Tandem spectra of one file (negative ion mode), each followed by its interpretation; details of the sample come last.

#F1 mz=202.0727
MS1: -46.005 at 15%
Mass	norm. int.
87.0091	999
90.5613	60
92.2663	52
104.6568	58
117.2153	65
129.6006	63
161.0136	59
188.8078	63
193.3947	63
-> The ion is C8H12NO5-. Confidence 0.98. Observed at 23.2 min. Energy setting: 37.
Fragment ions: 87.0091 C3H3O3-

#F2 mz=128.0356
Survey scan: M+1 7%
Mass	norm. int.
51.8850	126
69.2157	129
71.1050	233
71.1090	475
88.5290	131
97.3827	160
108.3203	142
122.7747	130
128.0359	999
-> Ion formula probably C5H6NO3-. This scan alone may not settle the call. Much of the strong signal is not assigned to this ion. Observed at 23.2 min. Energy setting: 37.

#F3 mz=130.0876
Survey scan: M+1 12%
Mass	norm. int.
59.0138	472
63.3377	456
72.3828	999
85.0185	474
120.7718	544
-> Ion formula probably C6H12NO2-. This scan alone may not settle the call. Much of the strong signal is not assigned to this ion. Observed at 23.2 min. Energy setting: 37.

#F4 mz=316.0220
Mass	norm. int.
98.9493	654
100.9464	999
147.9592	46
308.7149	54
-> Reads as inorganic or metal-containing ion. Confidence 0.65. The spectrum may be mixed. Observed at 23.1 min. Energy setting: 37.

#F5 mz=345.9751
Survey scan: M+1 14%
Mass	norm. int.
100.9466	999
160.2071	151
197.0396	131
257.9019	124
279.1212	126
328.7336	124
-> Reads as inorganic or metal-containing ion. Confidence 0.65. Observed at 23.2 min. Energy setting: 37.

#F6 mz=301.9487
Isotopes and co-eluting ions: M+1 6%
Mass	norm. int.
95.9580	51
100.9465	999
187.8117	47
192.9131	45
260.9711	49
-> Reads as inorganic or metal-containing ion. Confidence 0.65. Observed at 23.4 min. Energy setting: 37.

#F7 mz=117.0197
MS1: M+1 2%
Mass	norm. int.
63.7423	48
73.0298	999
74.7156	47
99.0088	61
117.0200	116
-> The ion is C4H5O4-. Confidence 1.00. Observed at 23.3 min. Energy setting: 37.
Fragment ions: 117.0200 C4H5O4- (precursor); 99.0088 C4H3O3- loss of H2O; 73.0298 C3H5O2- loss of CO2

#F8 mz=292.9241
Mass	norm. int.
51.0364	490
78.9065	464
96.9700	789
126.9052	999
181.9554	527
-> Reads as inorganic or metal-containing ion. Confidence 0.65. Observed at 23.3 min. Energy setting: 37.

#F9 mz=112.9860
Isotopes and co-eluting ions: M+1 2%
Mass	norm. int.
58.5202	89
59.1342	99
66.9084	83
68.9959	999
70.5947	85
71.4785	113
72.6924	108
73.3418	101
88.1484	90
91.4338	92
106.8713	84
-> [M-H]- of C2HF3O2; best candidate, uncertain: Trifluoroacetic acid, O=C(O)C(F)(F)F. Likely class: Carboxylic acids and derivatives. Confidence 0.51. Observed at 23.1 min. Energy setting: 37.
Possible structures for C2HF3O2 [M-H]- (probability): Trifluoroacetic acid, O=C(O)C(F)(F)F 51%; 2,2-difluoro-2-hydroxyacetyl fluoride, O=C(F)C(O)(F)F 10%; 3,3,4-trifluorodioxetane, FC1OOC1(F)F 5%; none of these 34%
Fragment ions: 68.9959 CF3- loss of CO2

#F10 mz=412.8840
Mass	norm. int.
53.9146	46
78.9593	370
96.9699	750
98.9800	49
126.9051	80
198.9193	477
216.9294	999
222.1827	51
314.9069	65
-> Reads as inorganic or metal-containing ion. Confidence 0.80. Observed at 23.3 min. Energy setting: 37.

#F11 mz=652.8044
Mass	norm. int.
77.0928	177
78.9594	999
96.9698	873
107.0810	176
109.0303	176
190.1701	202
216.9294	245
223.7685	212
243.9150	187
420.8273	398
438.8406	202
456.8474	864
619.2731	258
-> Reads as inorganic or metal-containing ion. Confidence 0.65. Observed at 23.2 min. Energy setting: 37.

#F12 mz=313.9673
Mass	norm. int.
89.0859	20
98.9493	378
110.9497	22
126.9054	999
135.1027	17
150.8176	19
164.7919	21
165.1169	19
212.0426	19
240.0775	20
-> Reads as inorganic or metal-containing ion. Confidence 0.65. The spectrum may be mixed. Observed at 23.3 min. Energy setting: 37.

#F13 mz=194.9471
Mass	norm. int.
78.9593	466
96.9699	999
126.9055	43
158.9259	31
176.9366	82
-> Reads as inorganic or metal-containing ion. Confidence 0.80. Observed at 23.3 min. Energy setting: 37.

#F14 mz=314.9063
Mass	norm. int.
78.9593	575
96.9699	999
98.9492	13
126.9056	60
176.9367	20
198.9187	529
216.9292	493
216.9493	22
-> Reads as inorganic or metal-containing ion. Confidence 0.80. Observed at 23.3 min. Energy setting: 37.

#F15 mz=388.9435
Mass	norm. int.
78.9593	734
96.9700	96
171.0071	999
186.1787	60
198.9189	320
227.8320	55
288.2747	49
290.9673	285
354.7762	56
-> Reads as inorganic or metal-containing ion. Confidence 0.80. Observed at 23.1 min. Energy setting: 37.

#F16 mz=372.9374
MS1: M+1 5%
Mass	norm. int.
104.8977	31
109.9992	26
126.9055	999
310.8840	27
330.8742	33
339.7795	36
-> Reads as inorganic or metal-containing ion. Confidence 0.65. Observed at 23.3 min. Energy setting: 37.

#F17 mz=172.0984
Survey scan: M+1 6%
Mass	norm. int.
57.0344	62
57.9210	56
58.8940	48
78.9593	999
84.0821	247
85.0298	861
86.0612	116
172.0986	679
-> Ion C8H14NO3-, likely [M-H]- of C8H15NO3; structure open. Confidence 0.96. Observed at 23.3 min. Energy setting: 37.
Possible structures for C8H15NO3 [M-H]- (probability): CC(C)(C(=O)O)N1CCOCC1 48%; 4-morpholin-4-ylbutanoic acid, O=C(O)CCCN1CCOCC1 8%; 2-[(E)-butan-2-ylideneamino]oxy-2-methylpropanoic acid, CCC(C)=NOC(C)(C)C(=O)O 3%; none of these 41%
Fragment ions: 172.0986 C8H14NO3- (precursor); 86.0612 C4H8NO- loss of C4H6O2; 85.0298 C4H5O2- loss of C4H9NO; 84.0821 C5H10N- loss of C3H4O3; 57.0344 C3H5O-

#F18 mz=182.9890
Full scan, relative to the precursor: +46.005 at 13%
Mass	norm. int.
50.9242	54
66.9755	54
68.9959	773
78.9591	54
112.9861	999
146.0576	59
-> Ion formula probably C3HF6O2-. Confidence 0.81. Observed at 23.2 min. Energy setting: 37.
Fragment ions: 112.9861 C2F3O2- loss of CHF3; 68.9959 CF3-

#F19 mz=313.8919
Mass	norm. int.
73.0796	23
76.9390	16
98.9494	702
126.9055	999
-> Reads as inorganic or metal-containing ion. Confidence 0.65. The spectrum may be mixed. Observed at 23.2 min. Energy setting: 37.

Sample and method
Species: Mus musculus
Instrument: Thermo Q Exactive Plus Orbitrap
Material: primary hepatocytes
Time: 60 min after glutamine
Genotype: wild type
Treatment: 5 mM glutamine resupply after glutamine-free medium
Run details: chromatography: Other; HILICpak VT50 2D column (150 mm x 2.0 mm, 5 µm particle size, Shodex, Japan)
Title: GLS2KO vs WT mouse hepatocytes
Repository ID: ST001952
